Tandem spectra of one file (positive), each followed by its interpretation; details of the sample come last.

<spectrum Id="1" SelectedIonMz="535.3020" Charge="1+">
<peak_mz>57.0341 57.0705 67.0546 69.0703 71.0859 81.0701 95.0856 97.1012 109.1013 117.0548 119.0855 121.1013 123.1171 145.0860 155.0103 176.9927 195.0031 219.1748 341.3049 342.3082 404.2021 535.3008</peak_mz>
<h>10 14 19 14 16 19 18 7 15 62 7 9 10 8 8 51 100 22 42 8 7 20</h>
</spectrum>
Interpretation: Probably LPG 18:0, C24H49O9P, as [M+Na]+. (p = 0.74). RT 363 s.
Assigned peaks: 57.0341 C3H5O+ | 57.0705 C4H9+ | 67.0546 C5H7+ | 69.0703 C5H9+ | 71.0859 C5H11+ | 81.0701 C6H9+ | 95.0856 C7H11+ | 97.1012 C7H13+ | 109.1013 C8H13+ | 117.0548 C5H9O3+ | 119.0855 C9H11+ | 123.1171 C9H15+ | 145.0860 C7H13O3+ | 176.9927 C3H7NaO5P+ | 195.0031 C3H9NaO6P+ | 219.1748 C15H23O+ | 341.3049 C21H41O3+ | 535.3008 precursor

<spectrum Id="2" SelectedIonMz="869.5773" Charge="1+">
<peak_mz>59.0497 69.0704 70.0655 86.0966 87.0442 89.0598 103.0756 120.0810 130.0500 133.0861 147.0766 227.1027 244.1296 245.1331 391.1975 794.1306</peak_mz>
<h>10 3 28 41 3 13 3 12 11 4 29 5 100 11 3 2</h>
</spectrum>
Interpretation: Ion formula probably C47H77N6O9+. A better scan would help confirm this. (p = 0.77). RT 364 s.
Assigned peaks: 59.0497 C3H7O+ | 70.0655 C4H8N+ | 86.0966 C5H12N+ | 120.0810 C8H10N+ | 130.0500 C5H8NO3+ | 147.0766 C5H11N2O3+ | 227.1027 C10H15N2O4+ | 244.1296 C10H18N3O4+

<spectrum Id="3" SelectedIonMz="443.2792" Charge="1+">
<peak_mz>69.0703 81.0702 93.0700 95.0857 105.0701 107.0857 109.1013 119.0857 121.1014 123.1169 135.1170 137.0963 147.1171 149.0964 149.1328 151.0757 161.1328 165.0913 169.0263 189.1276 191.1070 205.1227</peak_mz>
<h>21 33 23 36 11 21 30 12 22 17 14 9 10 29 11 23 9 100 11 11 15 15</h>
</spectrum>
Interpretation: Ion formula probably C25H40NaO5+. (p = 0.59). RT 364 s.
Assigned peaks: 69.0703 C5H9+ | 81.0702 C6H9+ | 93.0700 C7H9+ | 95.0857 C7H11+ | 105.0701 C8H9+ | 107.0857 C8H11+ | 109.1013 C8H13+ | 119.0857 C9H11+ | 123.1169 C9H15+ | 135.1170 C10H15+ | 137.0963 C9H13O+ | 147.1171 C11H15+ | 149.0964 C10H13O+ | 149.1328 C11H17+ | 151.0757 C9H11O2+ | 161.1328 C12H17+ | 165.0913 C10H13O2+ | 169.0263 C9H6NaO2+ | 189.1276 C13H17O+ | 191.1070 C12H15O2+ | 205.1227 C13H17O2+

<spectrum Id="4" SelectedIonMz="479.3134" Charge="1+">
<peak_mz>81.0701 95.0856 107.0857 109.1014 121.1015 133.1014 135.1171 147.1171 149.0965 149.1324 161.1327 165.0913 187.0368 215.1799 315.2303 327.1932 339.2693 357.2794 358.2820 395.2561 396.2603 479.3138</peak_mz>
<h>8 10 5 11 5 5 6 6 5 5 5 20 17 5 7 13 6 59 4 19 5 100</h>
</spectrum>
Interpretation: C29H44NaO4+; most likely C29H44O4 as [M+Na]+. No structure assigned. A better scan would help confirm this. (p = 0.82). RT 364 s.
Assigned peaks: 81.0701 C6H9+ | 95.0856 C7H11+ | 107.0857 C8H11+ | 109.1014 C8H13+ | 133.1014 C10H13+ | 135.1171 C10H15+ | 147.1171 C11H15+ | 149.0965 C10H13O+ | 149.1324 C11H17+ | 161.1327 C12H17+ | 165.0913 C10H13O2+ | 187.0368 C9H8NaO3+ | 215.1799 C16H23+ | 315.2303 C19H32NaO2+ | 327.1932 C19H28NaO3+ | 339.2693 C24H35O+ | 357.2794 C24H37O2+ | 395.2561 C24H36NaO3+ | 479.3138 precursor

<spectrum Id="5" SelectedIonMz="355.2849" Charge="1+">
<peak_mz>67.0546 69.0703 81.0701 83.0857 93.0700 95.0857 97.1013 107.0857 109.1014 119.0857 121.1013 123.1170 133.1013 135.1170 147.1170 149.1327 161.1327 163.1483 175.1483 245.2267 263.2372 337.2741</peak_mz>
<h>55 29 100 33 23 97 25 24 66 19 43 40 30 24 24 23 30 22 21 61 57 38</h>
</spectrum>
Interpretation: C21H39O4+; most likely C21H38O4 as [M+H]+. No structure assigned. (p = 0.97). RT 365 s.
Assigned peaks: 67.0546 C5H7+ | 69.0703 C5H9+ | 81.0701 C6H9+ | 83.0857 C6H11+ | 93.0700 C7H9+ | 95.0857 C7H11+ | 97.1013 C7H13+ | 107.0857 C8H11+ | 109.1014 C8H13+ | 119.0857 C9H11+ | 123.1170 C9H15+ | 133.1013 C10H13+ | 135.1170 C10H15+ | 147.1170 C11H15+ | 149.1327 C11H17+ | 161.1327 C12H17+ | 163.1483 C12H19+ | 175.1483 C13H19+ | 245.2267 C18H29+ | 263.2372 C18H31O+ | 337.2741 C21H37O3+

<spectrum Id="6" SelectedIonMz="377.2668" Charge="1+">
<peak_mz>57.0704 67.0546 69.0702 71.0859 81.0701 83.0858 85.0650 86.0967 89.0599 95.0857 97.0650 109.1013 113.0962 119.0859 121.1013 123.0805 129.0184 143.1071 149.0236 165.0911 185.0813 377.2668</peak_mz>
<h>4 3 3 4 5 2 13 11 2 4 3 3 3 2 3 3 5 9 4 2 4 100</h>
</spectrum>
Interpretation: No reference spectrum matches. No confident formula. By mass alone: 143.1071 C8H15O2+, 129.0184 C5H5O4+, 123.0805 C8H11O+, 119.0859 C9H11+, 113.0962 C7H13O+, 109.1013 C8H13+, 97.0650 C6H9O+, 95.0857 C7H11+, 89.0599 C4H9O2+, 86.0967 C5H12N+, 85.0650 C5H9O+, 83.0858 C6H11+, 81.0701 C6H9+, 71.0859 C5H11+, 69.0702 C5H9+, 67.0546 C5H7+, 57.0704 C4H9+. Possible markers: 89.0599 (polyethylene glycol unit), 86.0967 (leucine or isoleucine immonium). RT 365 s.

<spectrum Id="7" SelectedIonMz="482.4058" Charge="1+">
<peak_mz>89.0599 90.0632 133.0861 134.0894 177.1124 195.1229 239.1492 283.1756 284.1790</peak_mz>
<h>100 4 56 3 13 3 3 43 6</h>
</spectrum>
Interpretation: C25H56NO7+; most likely C25H52O7 as [M+NH4]+. No structure assigned. Class: Organooxygen compounds. (p = 0.88). RT 366 s.
Assigned peaks: 283.1756 C12H27O7+
Possible structures for C25H52O7 [M+NH4]+ (probability): CCCCCCCCCCCCCOCCOCCOCCOCCOCCOCCO, p=27% | CCCCCCCCCCCC(C)OCCOCCOCCOCCOCCOCCO (in silico), p=8% | none of these, p=65%

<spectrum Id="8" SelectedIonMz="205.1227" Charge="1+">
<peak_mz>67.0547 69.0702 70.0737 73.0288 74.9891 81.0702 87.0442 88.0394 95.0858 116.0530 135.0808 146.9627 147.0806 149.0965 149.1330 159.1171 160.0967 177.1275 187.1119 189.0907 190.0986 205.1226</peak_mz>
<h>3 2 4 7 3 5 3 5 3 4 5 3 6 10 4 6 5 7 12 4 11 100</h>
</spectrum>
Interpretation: C13H17O2+; most likely C13H16O2 as [M+H]+. No structure assigned. (p = 0.77). RT 366 s.
Assigned peaks: 67.0547 C5H7+ | 69.0702 C5H9+ | 73.0288 C3H5O2+ | 81.0702 C6H9+ | 87.0442 C4H7O2+ | 95.0858 C7H11+ | 135.0808 C9H11O+ | 147.0806 C10H11O+ | 149.0965 C10H13O+ | 149.1330 C11H17+ | 159.1171 C12H15+ | 177.1275 C12H17O+ | 187.1119 C13H15O+ | 189.0907 C12H13O2+ | 190.0986 C12H14O2+• | 205.1226 precursor
Possible structures for C13H16O2 [M+H]+ (probability): 2,5,7,8-tetramethyl-2H-chromen-6-ol, Cc1c(C)c2c(c(C)c1O)C=CC(C)O2, p=22% | 2,2,7,8-tetramethylchromen-6-ol, Cc1c(O)cc2c(c1C)OC(C)(C)C=C2, p=9% | none of these, p=69%

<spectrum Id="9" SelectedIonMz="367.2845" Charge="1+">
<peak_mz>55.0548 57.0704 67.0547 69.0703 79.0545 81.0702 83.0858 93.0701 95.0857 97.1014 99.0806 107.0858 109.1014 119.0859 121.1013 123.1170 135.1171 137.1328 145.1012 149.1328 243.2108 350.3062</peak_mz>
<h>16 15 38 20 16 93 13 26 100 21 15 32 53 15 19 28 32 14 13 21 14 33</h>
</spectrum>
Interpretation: C22H39O4+; most likely C22H38O4 as [M+H]+. No structure assigned. Class: Fatty Acyls. (p = 0.80). RT 366 s.
Assigned peaks: 55.0548 C4H7+ | 57.0704 C4H9+ | 67.0547 C5H7+ | 69.0703 C5H9+ | 79.0545 C6H7+ | 81.0702 C6H9+ | 83.0858 C6H11+ | 93.0701 C7H9+ | 95.0857 C7H11+ | 97.1014 C7H13+ | 99.0806 C6H11O+ | 107.0858 C8H11+ | 109.1014 C8H13+ | 119.0859 C9H11+ | 123.1170 C9H15+ | 135.1171 C10H15+ | 137.1328 C10H17+ | 145.1012 C11H13+ | 149.1328 C11H17+

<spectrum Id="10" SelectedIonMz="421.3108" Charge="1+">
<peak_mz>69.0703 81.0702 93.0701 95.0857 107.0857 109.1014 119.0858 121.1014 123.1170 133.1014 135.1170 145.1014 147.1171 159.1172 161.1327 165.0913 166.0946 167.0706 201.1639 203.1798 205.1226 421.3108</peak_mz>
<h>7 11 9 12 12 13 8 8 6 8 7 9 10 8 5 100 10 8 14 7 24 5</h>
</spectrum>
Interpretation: Ion formula probably C29H41O2+. (p = 0.76). RT 367 s.
Assigned peaks: 69.0703 C5H9+ | 81.0702 C6H9+ | 93.0701 C7H9+ | 95.0857 C7H11+ | 107.0857 C8H11+ | 109.1014 C8H13+ | 119.0858 C9H11+ | 123.1170 C9H15+ | 133.1014 C10H13+ | 135.1170 C10H15+ | 145.1014 C11H13+ | 147.1171 C11H15+ | 159.1172 C12H15+ | 161.1327 C12H17+ | 165.0913 C10H13O2+ | 201.1639 C15H21+ | 203.1798 C15H23+ | 205.1226 C13H17O2+ | 421.3108 precursor
Possible structures (probability): CC(C)=CCCC(C)=CC=CC(C)=CC=CC1(C)CCc2c(C)c(O)c(C)c(C)c2O1 as [M+H]+, p=19% | COc1cc(C)c(OC)c(CC=C(C)CC(O)C=C(C)CCC=C(C)C(O)CC=C(C)C)c1 as [M+H-2H2O]+ (in silico), p=5% | CC(=CCCC(C)=CCCC1(C)CCc2c(C)c(O)c(C)c(C)c2O1)CCC=C(CO)CO as [M+H-2H2O]+, p=3% | none of these, p=73%

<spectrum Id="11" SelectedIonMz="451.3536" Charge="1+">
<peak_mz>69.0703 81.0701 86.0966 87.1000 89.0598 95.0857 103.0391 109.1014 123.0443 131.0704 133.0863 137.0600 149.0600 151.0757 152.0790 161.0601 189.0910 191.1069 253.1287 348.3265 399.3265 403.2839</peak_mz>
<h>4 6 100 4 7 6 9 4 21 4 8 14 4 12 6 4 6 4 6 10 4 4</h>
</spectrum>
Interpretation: C26H47N2O4+; most likely C26H46N2O4 as [M+H]+. No structure assigned. A better scan would help confirm this. (p = 0.74). RT 367 s.
Assigned peaks: 69.0703 C5H9+ | 81.0701 C6H9+ | 86.0966 C5H12N+ | 95.0857 C7H11+ | 103.0391 C4H7O3+ | 123.0443 C7H7O2+ | 131.0704 C6H11O3+ | 137.0600 C8H9O2+ | 151.0757 C9H11O2+ | 189.0910 C12H13O2+ | 191.1069 C12H15O2+ | 348.3265 C23H42NO+
Possible structures for C26H46N2O4 [M+H]+ (probability): CCCCCC=CCC=CCCCCCCCC(=O)NC(C(=O)NCC(=O)O)C(C)CC (in silico), p=7% | none of these, p=93%

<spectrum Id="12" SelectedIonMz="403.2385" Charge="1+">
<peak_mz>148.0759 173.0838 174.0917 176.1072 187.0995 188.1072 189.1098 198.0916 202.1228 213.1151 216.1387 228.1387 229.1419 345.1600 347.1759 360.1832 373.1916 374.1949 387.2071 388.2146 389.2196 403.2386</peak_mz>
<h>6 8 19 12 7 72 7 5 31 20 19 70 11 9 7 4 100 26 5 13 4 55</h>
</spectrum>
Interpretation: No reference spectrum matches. Tentative formulas, best first: C26H31N2O2+ (score 0.80, explains 87%). The first would be C26H30N2O2 as [M+H]+. Assuming C26H31N2O2+: main product ions: 387.2071 C25H27N2O2+, 373.1916 C24H25N2O2+, 347.1759 C22H23N2O2+, 345.1600 C22H21N2O2+, 228.1387 C15H18NO+, 216.1387 C14H18NO+, 202.1228 C13H16NO+, 198.0916 C13H12NO+, 188.1072 C12H14NO+, 176.1072 C11H14NO+, 174.0917 C11H12NO+, 148.0759 C9H10NO+. RT 368 s.

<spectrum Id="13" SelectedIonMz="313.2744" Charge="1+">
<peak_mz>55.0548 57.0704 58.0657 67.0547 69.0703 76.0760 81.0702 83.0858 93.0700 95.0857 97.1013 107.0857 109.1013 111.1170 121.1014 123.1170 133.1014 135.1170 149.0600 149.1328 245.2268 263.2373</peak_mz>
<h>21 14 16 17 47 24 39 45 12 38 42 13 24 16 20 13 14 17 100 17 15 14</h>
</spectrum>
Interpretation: The ion is C19H37O3+. Class: Fatty Acyls. May be an in-source fragment. (p = 1.00). RT 369 s.
Assigned peaks: 55.0548 C4H7+ | 57.0704 C4H9+ | 67.0547 C5H7+ | 69.0703 C5H9+ | 81.0702 C6H9+ | 83.0858 C6H11+ | 93.0700 C7H9+ | 95.0857 C7H11+ | 97.1013 C7H13+ | 107.0857 C8H11+ | 109.1013 C8H13+ | 111.1170 C8H15+ | 123.1170 C9H15+ | 133.1014 C10H13+ | 135.1170 C10H15+ | 149.1328 C11H17+ | 245.2268 C18H29+ | 263.2373 C18H31O+

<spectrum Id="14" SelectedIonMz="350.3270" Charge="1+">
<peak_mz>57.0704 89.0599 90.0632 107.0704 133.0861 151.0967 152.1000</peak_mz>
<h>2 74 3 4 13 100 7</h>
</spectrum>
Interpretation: Tentatively 2-[2-(2-tridecoxyethoxy)ethoxy]ethanol, CCCCCCCCCCCCCOCCOCCOCCO or a related isomer (C19H40O4, [M+NH4]+). Class: Organooxygen compounds. (p = 0.50). RT 370 s.
Assigned peaks: 107.0704 C4H11O3+ | 151.0967 C6H15O4+
Possible structures for C19H40O4 [M+NH4]+ (probability): 2-[2-(2-tridecoxyethoxy)ethoxy]ethanol, CCCCCCCCCCCCCOCCOCCOCCO, p=50% | 2-[2-(2-tridecan-2-yloxyethoxy)ethoxy]ethanol, CCCCCCCCCCCC(C)OCCOCCOCCO, p=9% | none of these, p=41%

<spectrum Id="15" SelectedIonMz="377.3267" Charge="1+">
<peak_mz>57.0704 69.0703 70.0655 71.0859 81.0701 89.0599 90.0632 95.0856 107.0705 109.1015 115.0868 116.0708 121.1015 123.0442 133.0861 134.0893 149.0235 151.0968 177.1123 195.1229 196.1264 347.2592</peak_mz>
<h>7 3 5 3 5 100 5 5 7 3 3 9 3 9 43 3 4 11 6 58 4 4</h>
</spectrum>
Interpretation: Tentatively 2-[2-[2-(2-tridecoxyethoxy)ethoxy]ethoxy]ethanol, CCCCCCCCCCCCCOCCOCCOCCOCCO or a related isomer (C21H44O5, [M+H]+). Class: Organooxygen compounds. (p = 0.59). RT 370 s.
Assigned peaks: 57.0704 C4H9+ | 81.0701 C6H9+ | 95.0856 C7H11+ | 107.0705 C4H11O3+ | 151.0968 C6H15O4+ | 195.1229 C8H19O5+
Possible structures for C21H44O5 [M+H]+ (probability): 2-[2-[2-(2-tridecoxyethoxy)ethoxy]ethoxy]ethanol, CCCCCCCCCCCCCOCCOCCOCCOCCO, p=59% | none of these, p=41%

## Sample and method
Source: Mus musculus
Acquired on: Q Exactive
Preparation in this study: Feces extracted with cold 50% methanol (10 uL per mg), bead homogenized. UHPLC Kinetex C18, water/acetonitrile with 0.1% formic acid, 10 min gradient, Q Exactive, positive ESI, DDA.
Method: C18 positive mode DDA Q Exactive
Material: feces
Data set: Maternal Infant Mouse Antibiotics
